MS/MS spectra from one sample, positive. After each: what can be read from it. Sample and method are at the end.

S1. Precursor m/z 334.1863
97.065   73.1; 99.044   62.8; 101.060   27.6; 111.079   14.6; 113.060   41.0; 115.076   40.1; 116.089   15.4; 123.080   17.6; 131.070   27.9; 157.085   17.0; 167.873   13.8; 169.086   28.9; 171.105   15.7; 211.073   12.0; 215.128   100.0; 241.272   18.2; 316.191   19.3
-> Tentative composition C15H28NO7+. This spectrum alone may not be enough to confirm it. tR 8.7 min.
Peak assignments: m/z 97.065 C6H9O+; m/z 99.044 C5H7O2+; m/z 101.060 C5H9O2+; m/z 113.060 C6H9O2+; m/z 115.076 C6H11O2+; m/z 123.080 C8H11O+; m/z 131.070 C6H11O3+; m/z 157.085 C8H13O3+; m/z 169.086 C9H13O3+; m/z 171.105 C12H13N+•; m/z 215.128 C11H19O4+

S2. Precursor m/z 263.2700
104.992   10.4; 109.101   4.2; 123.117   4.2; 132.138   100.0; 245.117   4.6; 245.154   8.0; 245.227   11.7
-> Tentative composition C14H35N2O2+. tR 8.8 min.
Peak assignments: m/z 109.101 C8H13+; m/z 123.117 C9H15+; m/z 132.138 C7H18NO+

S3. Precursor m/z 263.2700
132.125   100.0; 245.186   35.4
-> Tentative composition C14H35N2O2+. A better scan would help confirm this. tR 8.8 min.

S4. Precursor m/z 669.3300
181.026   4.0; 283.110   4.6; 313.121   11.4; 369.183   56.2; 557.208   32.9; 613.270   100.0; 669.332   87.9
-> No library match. Tentative formulas, best first: C41H46N2NaO5+, score 0.45. Mass differences fit C4H8 to 613.270. tR 8.8 min.

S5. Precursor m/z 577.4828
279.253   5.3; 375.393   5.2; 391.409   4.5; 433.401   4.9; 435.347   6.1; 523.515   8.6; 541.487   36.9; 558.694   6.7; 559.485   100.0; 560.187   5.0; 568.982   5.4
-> Ion formula C36H65O5+; adduct and structure open. A better scan would help confirm this. tR 8.9 min.

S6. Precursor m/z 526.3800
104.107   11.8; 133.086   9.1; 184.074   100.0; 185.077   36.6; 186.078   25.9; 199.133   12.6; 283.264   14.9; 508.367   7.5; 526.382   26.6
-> Ion formula C26H55NO7P+; adduct and structure open. Likely class: Glycerophospholipids. The selected precursor is its M+2 isotope peak. tR 8.9 min.

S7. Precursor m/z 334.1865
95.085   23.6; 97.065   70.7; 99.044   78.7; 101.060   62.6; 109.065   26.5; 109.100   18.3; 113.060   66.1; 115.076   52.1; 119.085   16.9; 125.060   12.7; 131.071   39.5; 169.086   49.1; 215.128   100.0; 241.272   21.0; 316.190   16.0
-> Tentative composition C15H28NO7+. This spectrum alone may not be enough to confirm it. tR 8.9 min.
Peak assignments: m/z 95.085 C7H11+; m/z 97.065 C6H9O+; m/z 99.044 C5H7O2+; m/z 101.060 C5H9O2+; m/z 109.065 C7H9O+; m/z 113.060 C6H9O2+; m/z 115.076 C6H11O2+; m/z 119.085 C9H11+; m/z 125.060 C7H9O2+; m/z 131.071 C6H11O3+; m/z 169.086 C9H13O3+; m/z 215.128 C11H19O4+

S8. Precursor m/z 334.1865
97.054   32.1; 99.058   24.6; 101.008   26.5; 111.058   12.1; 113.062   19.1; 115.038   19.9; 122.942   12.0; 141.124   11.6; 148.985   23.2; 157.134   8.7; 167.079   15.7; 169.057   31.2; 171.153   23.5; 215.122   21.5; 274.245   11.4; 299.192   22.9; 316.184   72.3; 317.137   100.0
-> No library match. No formula scored well. Small ions: 157.134 C8H17N2O+. tR 8.9 min.

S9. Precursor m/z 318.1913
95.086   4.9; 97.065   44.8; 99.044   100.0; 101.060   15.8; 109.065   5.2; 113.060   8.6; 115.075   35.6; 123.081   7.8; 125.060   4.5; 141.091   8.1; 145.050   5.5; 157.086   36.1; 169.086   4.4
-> Ion C15H28NO6+, likely [M+NH4]+ of C15H24O6; structure open. tR 9.0 min.
Chance of each structure for C15H24O6 [M+NH4]+: 11% CC=COC1C(C2COC(C)(C)O2)OC2OC(C)(C)OC21; 89% not listed
Peak assignments: m/z 95.086 C7H11+; m/z 97.065 C6H9O+; m/z 99.044 C5H7O2+; m/z 101.060 C5H9O2+; m/z 109.065 C7H9O+; m/z 113.060 C6H9O2+; m/z 115.075 C6H11O2+; m/z 123.081 C8H11O+; m/z 125.060 C7H9O2+; m/z 141.091 C8H13O2+; m/z 145.050 C6H9O4+; m/z 157.086 C8H13O3+; m/z 169.086 C9H13O3+

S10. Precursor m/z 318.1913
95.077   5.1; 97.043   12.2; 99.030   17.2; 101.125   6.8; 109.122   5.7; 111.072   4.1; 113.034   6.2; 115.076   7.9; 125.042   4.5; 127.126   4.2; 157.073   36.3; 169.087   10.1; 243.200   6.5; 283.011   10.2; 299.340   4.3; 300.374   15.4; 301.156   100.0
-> Ion formula C15H28NO6+; adduct and structure open. A better scan would help confirm this. Some main peaks are unassigned, so the spectrum may be mixed. tR 9.0 min.

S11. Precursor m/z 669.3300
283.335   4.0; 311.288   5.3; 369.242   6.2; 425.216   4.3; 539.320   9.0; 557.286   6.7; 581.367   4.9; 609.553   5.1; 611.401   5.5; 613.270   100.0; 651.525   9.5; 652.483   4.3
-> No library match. Tentative formulas, best first: C39H49N4O2S2+, score 0.10. Mass differences fit C4H8 to 613.270. tR 9.0 min.

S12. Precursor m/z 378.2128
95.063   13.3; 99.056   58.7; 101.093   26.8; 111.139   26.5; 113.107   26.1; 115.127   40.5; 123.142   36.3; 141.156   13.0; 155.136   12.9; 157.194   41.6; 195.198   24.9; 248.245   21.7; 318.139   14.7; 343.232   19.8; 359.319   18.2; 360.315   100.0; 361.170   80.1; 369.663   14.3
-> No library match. No formula scored well. Small ions: 113.107 C6H13N2+, 99.056 C4H7N2O+. tR 9.1 min.

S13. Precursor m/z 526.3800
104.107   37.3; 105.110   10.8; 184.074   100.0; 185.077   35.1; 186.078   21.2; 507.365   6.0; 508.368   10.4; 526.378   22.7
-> Tentative composition C26H55NO7P+. The selected precursor is its M+2 isotope peak. tR 9.1 min.

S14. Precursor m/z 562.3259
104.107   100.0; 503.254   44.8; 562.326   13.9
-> Tentatively the lipid LPC 18:0 (C26H54NO7P, [M+K]+). tR 9.1 min.
Peak assignments: m/z 104.107 C5H14NO+; m/z 503.254 C23H45KO7P+; m/z 562.326 C26H54KNO7P+ precursor

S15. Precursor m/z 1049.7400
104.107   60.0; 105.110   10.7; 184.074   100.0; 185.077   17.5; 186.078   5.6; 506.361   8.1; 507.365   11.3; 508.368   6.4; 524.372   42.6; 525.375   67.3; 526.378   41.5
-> Tentative composition C52H109N2O14P2+. The selected precursor is its M+2 isotope peak. tR 9.2 min.

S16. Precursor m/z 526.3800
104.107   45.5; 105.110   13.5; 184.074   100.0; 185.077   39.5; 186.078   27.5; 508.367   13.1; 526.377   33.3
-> Tentative composition C26H55NO7P+. The selected precursor is its M+2 isotope peak. tR 9.2 min.

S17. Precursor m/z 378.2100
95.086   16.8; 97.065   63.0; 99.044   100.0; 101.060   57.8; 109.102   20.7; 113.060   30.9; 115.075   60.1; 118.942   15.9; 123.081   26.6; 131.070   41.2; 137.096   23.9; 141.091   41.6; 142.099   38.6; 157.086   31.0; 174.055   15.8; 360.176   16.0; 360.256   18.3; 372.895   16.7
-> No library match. Tentative formulas, best first: C21H32NO3S+, score 0.46; C15H33NNaO8+, score 0.09. Small ions: 157.086 C8H13O3+, 137.096 C9H13O+, 131.070 C6H11O3+, 123.081 C8H11O+, 115.075 C6H11O2+, 113.060 C6H9O2+, 109.102 C8H13+, 101.060 C5H9O2+, 99.044 C5H7O2+, 97.065 C6H9O+, 95.086 C7H11+. tR 9.2 min.

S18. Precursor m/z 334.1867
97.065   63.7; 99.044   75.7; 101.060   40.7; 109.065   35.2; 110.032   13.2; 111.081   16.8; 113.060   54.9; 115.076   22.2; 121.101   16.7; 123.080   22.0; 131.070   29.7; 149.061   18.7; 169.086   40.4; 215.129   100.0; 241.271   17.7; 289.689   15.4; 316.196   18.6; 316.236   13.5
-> Tentative composition C15H28NO7+. This spectrum alone may not be enough to confirm it. tR 9.3 min.
Peak assignments: m/z 97.065 C6H9O+; m/z 99.044 C5H7O2+; m/z 101.060 C5H9O2+; m/z 109.065 C7H9O+; m/z 111.081 C7H11O+; m/z 113.060 C6H9O2+; m/z 115.076 C6H11O2+; m/z 121.101 C9H13+; m/z 123.080 C8H11O+; m/z 131.070 C6H11O3+; m/z 149.061 C9H9O2+; m/z 169.086 C9H13O3+; m/z 215.129 C11H19O4+

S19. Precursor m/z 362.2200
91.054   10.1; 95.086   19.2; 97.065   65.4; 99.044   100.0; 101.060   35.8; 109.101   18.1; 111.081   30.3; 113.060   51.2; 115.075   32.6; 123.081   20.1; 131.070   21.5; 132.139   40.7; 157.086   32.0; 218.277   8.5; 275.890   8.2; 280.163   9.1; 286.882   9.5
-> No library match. No formula scored well. Small ions: 157.086 C8H13O3+, 132.139 C7H18NO+, 123.081 C8H11O+, 115.075 C6H11O2+, 113.060 C6H9O2+, 111.081 C7H11O+, 109.101 C8H13+, 101.060 C5H9O2+, 99.044 C5H7O2+, 97.065 C6H9O+, 95.086 C7H11+, 91.054 C7H7+. tR 9.3 min.

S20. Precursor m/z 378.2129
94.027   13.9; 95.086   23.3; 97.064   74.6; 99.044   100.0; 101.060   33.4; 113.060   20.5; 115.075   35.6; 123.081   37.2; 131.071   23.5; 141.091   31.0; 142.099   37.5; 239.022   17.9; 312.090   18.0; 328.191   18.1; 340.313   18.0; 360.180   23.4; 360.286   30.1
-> Tentative composition C17H32NO8+. This spectrum alone may not be enough to confirm it. tR 9.4 min.
Peak assignments: m/z 95.086 C7H11+; m/z 97.064 C6H9O+; m/z 99.044 C5H7O2+; m/z 101.060 C5H9O2+; m/z 113.060 C6H9O2+; m/z 115.075 C6H11O2+; m/z 123.081 C8H11O+; m/z 131.071 C6H11O3+; m/z 141.091 C8H13O2+; m/z 360.180 C17H28O8+•

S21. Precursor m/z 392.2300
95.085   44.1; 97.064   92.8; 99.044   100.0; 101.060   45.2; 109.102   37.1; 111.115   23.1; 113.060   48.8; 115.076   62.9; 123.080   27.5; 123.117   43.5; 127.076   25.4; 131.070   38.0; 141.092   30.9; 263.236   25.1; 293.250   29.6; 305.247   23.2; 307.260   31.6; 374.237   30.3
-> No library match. No formula scored well. Small ions: 141.092 C8H13O2+, 127.076 C7H11O2+, 123.117 C9H15+, 115.076 C6H11O2+, 113.060 C6H9O2+, 109.102 C8H13+, 101.060 C5H9O2+, 99.044 C5H7O2+, 95.085 C7H11+. tR 9.4 min.

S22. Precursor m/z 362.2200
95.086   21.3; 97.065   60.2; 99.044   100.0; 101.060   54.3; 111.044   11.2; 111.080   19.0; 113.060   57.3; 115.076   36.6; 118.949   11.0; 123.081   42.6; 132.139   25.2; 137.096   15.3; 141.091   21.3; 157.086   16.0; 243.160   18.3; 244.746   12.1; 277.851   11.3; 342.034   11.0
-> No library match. No formula scored well. Small ions: 157.086 C8H13O3+, 137.096 C9H13O+, 132.139 C7H18NO+, 123.081 C8H11O+, 115.076 C6H11O2+, 113.060 C6H9O2+, 101.060 C5H9O2+, 99.044 C5H7O2+, 97.065 C6H9O+, 95.086 C7H11+. tR 9.5 min.

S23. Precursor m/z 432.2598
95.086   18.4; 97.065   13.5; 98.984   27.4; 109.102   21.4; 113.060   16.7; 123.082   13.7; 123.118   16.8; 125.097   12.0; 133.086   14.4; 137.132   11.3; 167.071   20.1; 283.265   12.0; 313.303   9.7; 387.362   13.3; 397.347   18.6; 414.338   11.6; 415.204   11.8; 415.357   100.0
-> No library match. No formula scored well. Small ions: 167.071 C9H11O3+, 137.132 C10H17+, 133.086 C6H13O3+, 125.097 C8H13O+, 123.118 C9H15+, 113.060 C6H9O2+, 109.102 C8H13+, 97.065 C6H9O+, 95.086 C7H11+. tR 9.5 min.

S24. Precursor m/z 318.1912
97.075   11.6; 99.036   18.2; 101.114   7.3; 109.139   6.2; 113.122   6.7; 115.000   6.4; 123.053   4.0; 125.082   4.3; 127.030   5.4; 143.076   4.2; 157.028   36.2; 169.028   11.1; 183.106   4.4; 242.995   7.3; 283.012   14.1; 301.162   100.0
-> Tentative composition C15H28NO6+. A better scan would help confirm this. tR 9.5 min.

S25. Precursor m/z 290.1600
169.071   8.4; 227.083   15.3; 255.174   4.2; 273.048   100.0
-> Ion formula C13H24NO6+; adduct and structure open. A better scan would help confirm this. Some main peaks are unassigned, so the spectrum may be mixed. tR 9.6 min.

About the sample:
MS platform: LTQ Velos ETD
Sample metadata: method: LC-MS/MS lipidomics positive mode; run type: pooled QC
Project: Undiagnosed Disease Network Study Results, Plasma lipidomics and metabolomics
